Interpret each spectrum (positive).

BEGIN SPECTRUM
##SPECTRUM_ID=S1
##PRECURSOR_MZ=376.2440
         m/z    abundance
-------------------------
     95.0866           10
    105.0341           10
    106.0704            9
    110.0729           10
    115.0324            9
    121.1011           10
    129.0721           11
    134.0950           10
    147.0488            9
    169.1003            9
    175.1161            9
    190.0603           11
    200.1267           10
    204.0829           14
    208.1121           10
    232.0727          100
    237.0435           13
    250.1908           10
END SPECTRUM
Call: Low-mass fragments fit 169.1003 C13H13+, 121.1011 C9H13+. Retention 430 s.

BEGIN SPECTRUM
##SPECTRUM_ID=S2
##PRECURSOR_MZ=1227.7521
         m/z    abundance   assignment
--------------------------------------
    168.0657            7  C8H10NO3+
    184.0718            5
    204.0847           13
    366.1370          100 C14H24NO10+
    367.1396           26
    368.1435            7
    520.4999            8
    528.1866            4
    529.1907            6
    538.5172            7
    690.2388            7
    754.5408            5
    758.5573            4 C38H80NO13+
END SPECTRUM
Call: Ion formula probably C60H111N2O23+. Retention 521 s.
Structure candidates for C60H110N2O23 [M+H]+, most likely first: Gb4Cer d18:1/16:0, CCCCCCCCCCCCCC=CC(O)C(COC1OC(CO)C(OC2OC(CO)C(OC3OC(CO)C(O)C(OC4OC(CO)C(O)C(O)C4NC(C)=O)C3O)C(O)C2O)C(O)C1O)NC(=O)CCCCCCCCCCCCCCC, p=0.09; GA1 d18:1/16:0, CCCCCCCCCCCCCC=CC(O)C(COC1OC(CO)C(OC2OC(CO)C(OC3OC(CO)C(O)C(OC4OC(CO)C(O)C(O)C4O)C3NC(C)=O)C(O)C2O)C(O)C1O)NC(=O)CCCCCCCCCCCCCCC, p=0.08; GA1 d18:0/32:6, CCCCCCCCCC=CCCCCC(=O)NC(COC1OC(CO)C(OC2OC(CO)C(OC3OC(CO)C(O)C(OC4OC(CO)C(O)C(O)C4O)C3NC(C)=O)C(O)C2O)C(O)C1O)C(O)CCCCCCCCCCCCCCC, p=0.07; GA1 d18:0/28:5, CCCCCCC=CCCCCCCCC(=O)NC(COC1OC(CO)C(OC2OC(CO)C(OC3OC(CO)C(O)C(OC4OC(CO)C(O)C(O)C4O)C3NC(C)=O)C(O)C2O)C(O)C1O)C(O)CCCCCCCCCCCCCCC, p=0.07; GA1 d20:0/14:1, CCCCC=CCCCCCCCC(=O)NC(COC1OC(CO)C(OC2OC(CO)C(OC3OC(CO)C(O)C(OC4OC(CO)C(O)C(O)C4O)C3NC(C)=O)C(O)C2O)C(O)C1O)C(O)CCCCCCCCCCCCCCCCC, p=0.05; other, p=0.64

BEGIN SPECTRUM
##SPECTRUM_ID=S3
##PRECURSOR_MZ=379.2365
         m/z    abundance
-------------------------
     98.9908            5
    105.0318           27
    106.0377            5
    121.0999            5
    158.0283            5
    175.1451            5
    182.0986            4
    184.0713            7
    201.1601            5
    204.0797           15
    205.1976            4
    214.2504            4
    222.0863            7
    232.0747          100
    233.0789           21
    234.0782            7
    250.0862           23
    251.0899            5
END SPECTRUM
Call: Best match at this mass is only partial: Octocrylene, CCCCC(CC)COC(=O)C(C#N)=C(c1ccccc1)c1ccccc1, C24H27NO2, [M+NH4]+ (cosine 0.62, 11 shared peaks). Retention 454 s.

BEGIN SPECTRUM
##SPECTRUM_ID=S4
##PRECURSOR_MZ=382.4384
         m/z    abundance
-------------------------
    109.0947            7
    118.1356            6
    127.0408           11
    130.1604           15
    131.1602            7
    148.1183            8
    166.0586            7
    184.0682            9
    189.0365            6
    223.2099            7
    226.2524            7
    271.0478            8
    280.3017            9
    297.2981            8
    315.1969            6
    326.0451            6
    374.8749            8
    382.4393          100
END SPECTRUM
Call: Ion formula probably C26H56N+. A better scan would help confirm this. Retention 527 s.

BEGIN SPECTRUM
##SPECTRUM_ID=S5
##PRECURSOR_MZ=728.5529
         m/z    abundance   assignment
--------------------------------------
    155.0099            4
    184.0712          100
    279.2663            4
    313.2842            4
    337.2709           34 C19H38NaO3+
    338.2745            8
    339.2866           45 C19H40NaO3+
    340.2917            9
    361.2693            6
    363.2839           24
    364.2900            6
    390.2749            5
    392.2902           11
    587.5405            4
    588.5460            7 C35H75NO3P+ loss of C4H5NaO4
END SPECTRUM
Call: Ion formula probably C39H80NNaO7P+. This ion alone may not settle the call. Retention 633 s.

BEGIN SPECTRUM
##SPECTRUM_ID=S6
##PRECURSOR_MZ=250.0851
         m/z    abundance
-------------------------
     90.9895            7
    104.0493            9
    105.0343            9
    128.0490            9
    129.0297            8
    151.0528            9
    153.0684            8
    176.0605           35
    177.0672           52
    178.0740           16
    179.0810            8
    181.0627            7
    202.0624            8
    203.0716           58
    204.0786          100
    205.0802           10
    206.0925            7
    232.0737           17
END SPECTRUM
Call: Neutral losses: H2O to 232.0737, CH2O2 to 204.0786. Low-mass fragments fit 128.0490 C9H6N+, 104.0493 C7H6N+. Retention 465 s.

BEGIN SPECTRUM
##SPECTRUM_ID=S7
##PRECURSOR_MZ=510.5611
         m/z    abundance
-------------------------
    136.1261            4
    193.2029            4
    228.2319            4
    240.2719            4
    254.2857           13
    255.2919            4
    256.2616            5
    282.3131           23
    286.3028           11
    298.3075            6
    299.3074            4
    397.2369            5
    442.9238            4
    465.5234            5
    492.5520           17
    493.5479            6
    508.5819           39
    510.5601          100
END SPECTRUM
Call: Ion formula probably C34H72NO+. Retention 589 s.

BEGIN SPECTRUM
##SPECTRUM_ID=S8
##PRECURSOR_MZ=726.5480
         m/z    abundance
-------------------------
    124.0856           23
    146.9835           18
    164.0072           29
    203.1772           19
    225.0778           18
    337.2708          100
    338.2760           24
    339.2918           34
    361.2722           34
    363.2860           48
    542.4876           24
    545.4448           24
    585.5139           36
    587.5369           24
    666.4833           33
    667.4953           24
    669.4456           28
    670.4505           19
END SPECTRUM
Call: No annotation. Retention 613 s.

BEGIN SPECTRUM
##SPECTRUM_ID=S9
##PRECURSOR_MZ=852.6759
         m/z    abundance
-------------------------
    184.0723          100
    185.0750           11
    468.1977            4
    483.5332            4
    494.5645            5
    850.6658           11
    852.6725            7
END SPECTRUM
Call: Ion formula probably C50H93NO7P+. What was isolated is the M+2 isotope of that ion. Retention 577 s.

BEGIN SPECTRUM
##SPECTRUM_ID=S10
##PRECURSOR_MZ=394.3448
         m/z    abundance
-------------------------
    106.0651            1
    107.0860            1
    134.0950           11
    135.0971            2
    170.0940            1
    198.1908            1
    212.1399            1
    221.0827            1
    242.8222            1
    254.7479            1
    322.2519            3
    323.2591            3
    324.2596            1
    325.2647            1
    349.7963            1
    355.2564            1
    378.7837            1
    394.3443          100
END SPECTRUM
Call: Ion formula probably C28H44N+. Retention 585 s.

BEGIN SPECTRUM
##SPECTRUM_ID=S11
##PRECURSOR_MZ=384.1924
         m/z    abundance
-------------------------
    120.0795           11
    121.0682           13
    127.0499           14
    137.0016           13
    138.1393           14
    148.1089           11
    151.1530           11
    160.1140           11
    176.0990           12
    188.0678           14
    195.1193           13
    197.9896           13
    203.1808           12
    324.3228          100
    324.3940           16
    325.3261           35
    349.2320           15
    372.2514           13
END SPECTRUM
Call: Low-mass fragments fit 127.0499 C5H7N2O2+. Retention 433 s.

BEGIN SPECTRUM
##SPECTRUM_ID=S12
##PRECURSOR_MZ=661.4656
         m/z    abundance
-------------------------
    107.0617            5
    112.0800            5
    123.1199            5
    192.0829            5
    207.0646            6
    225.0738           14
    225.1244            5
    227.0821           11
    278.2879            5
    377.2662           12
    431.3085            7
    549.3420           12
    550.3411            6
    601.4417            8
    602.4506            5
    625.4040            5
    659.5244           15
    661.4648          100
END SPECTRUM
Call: Ion formula probably C37H66NaO8+. Retention 605 s.

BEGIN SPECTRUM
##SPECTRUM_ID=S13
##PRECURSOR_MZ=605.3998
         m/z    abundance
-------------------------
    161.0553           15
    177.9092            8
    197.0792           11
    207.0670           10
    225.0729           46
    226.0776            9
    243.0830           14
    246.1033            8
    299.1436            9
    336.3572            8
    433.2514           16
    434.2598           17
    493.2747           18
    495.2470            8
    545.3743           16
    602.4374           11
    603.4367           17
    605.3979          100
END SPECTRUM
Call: Ion formula probably C33H58NaO8+. This ion alone may not settle the call. Retention 568 s.

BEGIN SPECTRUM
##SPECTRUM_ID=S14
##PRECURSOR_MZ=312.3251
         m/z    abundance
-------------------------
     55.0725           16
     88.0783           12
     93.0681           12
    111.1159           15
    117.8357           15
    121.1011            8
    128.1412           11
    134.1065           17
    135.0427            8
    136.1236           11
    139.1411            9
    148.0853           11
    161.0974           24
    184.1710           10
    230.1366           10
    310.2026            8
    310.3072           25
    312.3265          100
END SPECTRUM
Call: Ion formula probably C20H42NO+. A better scan would help confirm this. Retention 523 s.

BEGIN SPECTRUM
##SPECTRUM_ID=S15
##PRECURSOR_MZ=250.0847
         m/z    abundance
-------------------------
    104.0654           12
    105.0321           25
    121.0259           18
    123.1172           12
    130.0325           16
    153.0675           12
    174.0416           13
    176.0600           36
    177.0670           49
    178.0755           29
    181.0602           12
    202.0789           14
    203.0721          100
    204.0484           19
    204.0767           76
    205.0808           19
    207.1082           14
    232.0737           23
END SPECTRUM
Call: Neutral losses: H2O to 232.0737. Retention 444 s.

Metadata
Study organism: Pseudomonas aeruginosa group
MS platform: maXis
Health: cystic fibrosis
Material: sputum (uncultured)
Title: WinCF pH Experiments
MassIVE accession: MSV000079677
